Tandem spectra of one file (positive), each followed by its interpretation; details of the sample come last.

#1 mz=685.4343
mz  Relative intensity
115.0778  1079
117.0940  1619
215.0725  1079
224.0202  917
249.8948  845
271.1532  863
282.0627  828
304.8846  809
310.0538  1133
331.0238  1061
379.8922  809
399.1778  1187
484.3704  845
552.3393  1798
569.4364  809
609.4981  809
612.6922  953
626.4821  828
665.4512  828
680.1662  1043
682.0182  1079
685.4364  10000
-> Best ion formula, uncertain: C42H63NaO4P+. Another ion of the same compound would help confirm this. Observed at 9.4 min.

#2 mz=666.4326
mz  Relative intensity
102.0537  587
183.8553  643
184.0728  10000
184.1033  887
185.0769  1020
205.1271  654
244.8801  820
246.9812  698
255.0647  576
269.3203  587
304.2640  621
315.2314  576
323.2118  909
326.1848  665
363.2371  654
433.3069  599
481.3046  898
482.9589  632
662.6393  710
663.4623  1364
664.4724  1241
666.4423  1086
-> Likely formula C33H64NO10P ([M+H]+, ion C33H65NO10P+). Observed at 7.5 min.
Peak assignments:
  m/z 433.3069 C23H46O5P+
  m/z 363.2371 C18H35O7+
  m/z 315.2314 C21H31O2+
  m/z 304.2640 C20H34NO+
  m/z 269.3203 C19H41+
  m/z 255.0647 C15H11O4+
  m/z 184.0728 C5H15NO4P+

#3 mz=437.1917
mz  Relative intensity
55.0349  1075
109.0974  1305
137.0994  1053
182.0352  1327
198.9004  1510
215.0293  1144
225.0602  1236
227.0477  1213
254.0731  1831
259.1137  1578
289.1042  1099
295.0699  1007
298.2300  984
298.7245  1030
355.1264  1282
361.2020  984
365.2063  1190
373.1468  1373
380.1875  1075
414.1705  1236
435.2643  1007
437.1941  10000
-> Best ion formula, uncertain: C24H30NaO6+. A better scan would help confirm this. Observed at 6.1 min.

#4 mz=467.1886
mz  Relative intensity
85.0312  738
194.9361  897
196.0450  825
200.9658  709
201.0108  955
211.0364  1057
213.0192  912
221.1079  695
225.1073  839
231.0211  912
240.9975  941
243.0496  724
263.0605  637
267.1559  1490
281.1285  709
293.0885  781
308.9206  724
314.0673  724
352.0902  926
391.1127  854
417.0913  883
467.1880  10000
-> Best ion formula, uncertain: C21H32NaO10+. A better scan would help confirm this. Observed at 3.3 min.

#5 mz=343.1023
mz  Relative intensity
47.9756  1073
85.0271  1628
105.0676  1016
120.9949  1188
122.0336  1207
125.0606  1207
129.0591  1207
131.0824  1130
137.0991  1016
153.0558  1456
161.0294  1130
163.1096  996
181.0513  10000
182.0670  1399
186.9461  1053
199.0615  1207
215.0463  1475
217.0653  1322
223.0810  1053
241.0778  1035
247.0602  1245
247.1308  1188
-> Mass differences fit C6H10O5 to 181.0513. By mass alone: 125.0606 C7H9O2+. Observed at 3.7 min.

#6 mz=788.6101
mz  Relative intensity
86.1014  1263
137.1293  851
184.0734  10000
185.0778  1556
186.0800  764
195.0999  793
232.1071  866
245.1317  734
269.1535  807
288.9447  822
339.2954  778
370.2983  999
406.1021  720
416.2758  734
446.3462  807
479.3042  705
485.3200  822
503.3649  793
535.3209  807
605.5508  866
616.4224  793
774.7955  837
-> Best ion formula, uncertain: C44H87NO8P+. A better scan would help confirm this. Observed at 8.3 min.
Peak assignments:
  m/z 605.5508 C39H73O4+ loss of C5H14NO4P
  m/z 416.2758 C18H43NO7P+
  m/z 269.1535 C18H21O2+
  m/z 245.1317 C19H17+
  m/z 184.0734 C5H15NO4P+

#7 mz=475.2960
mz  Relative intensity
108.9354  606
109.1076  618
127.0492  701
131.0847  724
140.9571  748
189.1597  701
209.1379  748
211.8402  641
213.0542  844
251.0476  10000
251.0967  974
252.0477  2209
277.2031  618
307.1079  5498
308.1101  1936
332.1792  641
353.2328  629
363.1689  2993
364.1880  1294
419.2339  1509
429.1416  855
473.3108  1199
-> Likely formula C28H43O4P ([M+H]+, ion C28H44O4P+). Observed at 8.7 min.
Peak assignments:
  m/z 419.2339 C24H36O4P+ loss of C4H8
  m/z 307.1079 C16H20O4P+ loss of C12H24
  m/z 131.0847 C10H11+
Ranked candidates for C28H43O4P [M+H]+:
  CC(C)(C)CC(C)(C)c1ccc(OP(=O)(O)Oc2ccc(C(C)(C)CC(C)(C)C)cc2)cc1: 30%
  bis(4-tert-butylphenyl) 2-ethylhexyl phosphate, CCCCC(CC)COP(=O)(Oc1ccc(C(C)(C)C)cc1)Oc1ccc(C(C)(C)C)cc1: 18%
  bis(2,4-ditert-butylphenyl) hydrogen phosphate, CC(C)(C)c1ccc(OP(=O)(O)Oc2ccc(C(C)(C)C)cc2C(C)(C)C)c(C(C)(C)C)c1: 11%
  bis(4-octylphenyl) hydrogen phosphate, CCCCCCCCc1ccc(OP(=O)(O)Oc2ccc(CCCCCCCC)cc2)cc1: 6%
  other: 35%

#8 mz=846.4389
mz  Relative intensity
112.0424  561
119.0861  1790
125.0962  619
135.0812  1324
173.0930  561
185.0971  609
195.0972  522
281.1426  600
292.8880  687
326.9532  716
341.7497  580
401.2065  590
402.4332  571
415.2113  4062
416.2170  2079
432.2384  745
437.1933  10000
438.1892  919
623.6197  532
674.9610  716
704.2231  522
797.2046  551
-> Best ion formula, uncertain: C48H64NO12+. Another ion of the same compound would help confirm this. Observed at 6.2 min.
Peak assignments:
  m/z 438.1892 C25H28NO6+
  m/z 437.1933 C26H29O6+
  m/z 432.2384 C24H34NO6+
  m/z 416.2170 C24H32O6+•
  m/z 415.2113 C24H31O6+
  m/z 185.0971 C13H13O+
  m/z 135.0812 C9H11O+
  m/z 125.0962 C8H13O+
  m/z 119.0861 C9H11+

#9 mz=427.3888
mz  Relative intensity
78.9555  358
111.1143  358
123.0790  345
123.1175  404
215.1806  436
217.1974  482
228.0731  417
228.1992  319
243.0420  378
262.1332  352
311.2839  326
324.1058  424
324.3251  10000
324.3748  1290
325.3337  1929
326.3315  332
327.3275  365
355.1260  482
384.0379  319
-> Likely formula C25H50N2O3 ([M+H]+, ion C25H51N2O3+). Observed at 7.5 min.
Peak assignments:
  m/z 324.3251 C21H42NO+ loss of C4H9NO2
  m/z 215.1806 C16H23+
  m/z 123.1175 C9H15+
Ranked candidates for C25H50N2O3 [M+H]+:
  carboxymethyl-dimethyl-[3-(octadecanoylamino)propyl]azanium, CCCCCCCCCCCCCCCCCC(=O)NCCC[N+](C)(C)CC(=O)[O-]: 38%
  CC(C)CCCCCCCCCCCCCCC(=O)NCCC[N+](C)(C)CC(=O)[O-]: 6%
  other: 56%

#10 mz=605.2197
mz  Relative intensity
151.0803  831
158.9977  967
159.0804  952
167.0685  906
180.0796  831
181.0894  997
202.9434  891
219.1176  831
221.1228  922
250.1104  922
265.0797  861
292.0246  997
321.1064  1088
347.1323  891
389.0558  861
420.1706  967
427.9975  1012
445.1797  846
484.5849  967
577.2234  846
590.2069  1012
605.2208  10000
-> The ion is C28H38NaO13+. Another ion of the same compound would help confirm this. Observed at 3.5 min.

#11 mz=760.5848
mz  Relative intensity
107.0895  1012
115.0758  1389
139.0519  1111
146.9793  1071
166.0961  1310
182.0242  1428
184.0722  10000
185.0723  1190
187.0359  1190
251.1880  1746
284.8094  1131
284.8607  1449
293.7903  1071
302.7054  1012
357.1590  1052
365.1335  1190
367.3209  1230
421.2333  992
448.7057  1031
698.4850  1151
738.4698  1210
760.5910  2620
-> Likely formula C42H82NO8P ([M+H]+, ion C42H83NO8P+). Observed at 9.3 min.
Peak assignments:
  m/z 760.5910 C42H83NO8P+ precursor
  m/z 421.2333 C20H38O7P+
  m/z 367.3209 C23H43O3+
  m/z 251.1880 C15H25NO2+•
  m/z 187.0359 C4H12O6P+
  m/z 184.0722 C5H15NO4P+
  m/z 139.0519 C4H12O3P+
  m/z 115.0758 C6H11O2+

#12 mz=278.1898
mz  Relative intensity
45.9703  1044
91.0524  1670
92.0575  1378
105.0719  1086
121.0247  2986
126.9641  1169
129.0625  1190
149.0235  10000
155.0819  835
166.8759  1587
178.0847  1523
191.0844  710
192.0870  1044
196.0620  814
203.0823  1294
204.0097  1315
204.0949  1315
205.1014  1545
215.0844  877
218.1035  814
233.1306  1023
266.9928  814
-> Best ion formula, uncertain: C20H24N+. This spectrum alone may not be enough to confirm it. Much of the strong signal is not assigned to this ion. Observed at 7.4 min.

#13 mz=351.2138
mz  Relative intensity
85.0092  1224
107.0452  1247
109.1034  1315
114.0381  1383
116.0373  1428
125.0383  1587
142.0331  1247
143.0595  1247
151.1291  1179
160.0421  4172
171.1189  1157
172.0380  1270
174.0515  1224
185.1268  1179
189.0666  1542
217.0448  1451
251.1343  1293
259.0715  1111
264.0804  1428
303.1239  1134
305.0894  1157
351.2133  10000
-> Best ion formula, uncertain: C18H32NaO5+. This spectrum alone may not be enough to confirm it. Much of the strong signal is not assigned to this ion. Observed at 4.5 min.

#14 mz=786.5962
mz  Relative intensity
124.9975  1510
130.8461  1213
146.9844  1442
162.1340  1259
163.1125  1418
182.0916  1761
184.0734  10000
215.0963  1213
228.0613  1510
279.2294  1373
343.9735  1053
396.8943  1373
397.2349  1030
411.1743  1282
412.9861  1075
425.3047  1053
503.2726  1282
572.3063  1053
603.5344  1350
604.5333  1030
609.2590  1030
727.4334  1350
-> Best ion formula, uncertain: C44H85NO8P+. Observed at 8.1 min.

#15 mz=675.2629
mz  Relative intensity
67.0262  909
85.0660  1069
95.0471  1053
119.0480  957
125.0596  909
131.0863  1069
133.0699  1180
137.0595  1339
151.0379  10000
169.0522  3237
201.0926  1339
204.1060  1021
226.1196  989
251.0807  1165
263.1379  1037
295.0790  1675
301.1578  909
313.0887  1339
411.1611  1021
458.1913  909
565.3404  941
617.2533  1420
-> Best ion formula, uncertain: C34H43O14+. A better scan would help confirm this. Observed at 4.4 min.

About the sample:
Organism: Mus musculus
MS platform: maXis
Preparation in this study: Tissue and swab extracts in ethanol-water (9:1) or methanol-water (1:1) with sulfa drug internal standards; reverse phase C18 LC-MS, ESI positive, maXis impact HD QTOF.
Sample metadata: extract: ethanol-water (9:1); method: extraction ethanol-water (9:1); C18 positive ESI; health: healthy; genotype: germ free; sex: female
Data set: 3D Germ Free and Specific Pathogen Free Mice
Accession: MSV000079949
